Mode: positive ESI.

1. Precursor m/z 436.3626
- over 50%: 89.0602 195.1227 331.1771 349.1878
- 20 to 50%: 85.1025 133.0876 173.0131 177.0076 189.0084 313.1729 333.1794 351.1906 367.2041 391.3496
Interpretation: Tentative composition C23H50NO6+. Some main peaks are unassigned, so the spectrum may be mixed. Elutes at 355 s.

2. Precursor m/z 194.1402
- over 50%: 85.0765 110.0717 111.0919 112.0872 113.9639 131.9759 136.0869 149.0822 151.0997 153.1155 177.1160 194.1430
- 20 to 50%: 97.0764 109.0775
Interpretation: Losses from the precursor: C2H7N to 149.0822. Candidate ion formulas, none certain: C9H16N5+ (53% of fragment height). Top candidate: [M+H]+ of C9H15N5. Assuming C9H16N5+: peaks explained: 149.0822 C7H9N4+, 136.0869 C7H10N3+, 112.0872 C5H10N3+, 111.0919 C6H11N2+, 110.0717 C5H8N3+, 97.0764 C5H9N2+, 85.0765 C4H9N2+. Elutes at 357 s.

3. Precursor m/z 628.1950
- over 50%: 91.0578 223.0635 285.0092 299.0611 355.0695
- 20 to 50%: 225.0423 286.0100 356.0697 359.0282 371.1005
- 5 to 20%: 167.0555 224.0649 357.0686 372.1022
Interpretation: Reads as siloxane background ion. Elutes at 357 s.

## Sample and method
Listed for the study as a whole: Homo sapiens, environmental samples
Mass spectrometer: Orbitrap (Q-Exactive)
Preparation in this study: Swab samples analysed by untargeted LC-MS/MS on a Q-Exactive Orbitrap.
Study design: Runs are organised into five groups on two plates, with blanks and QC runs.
Material: swab
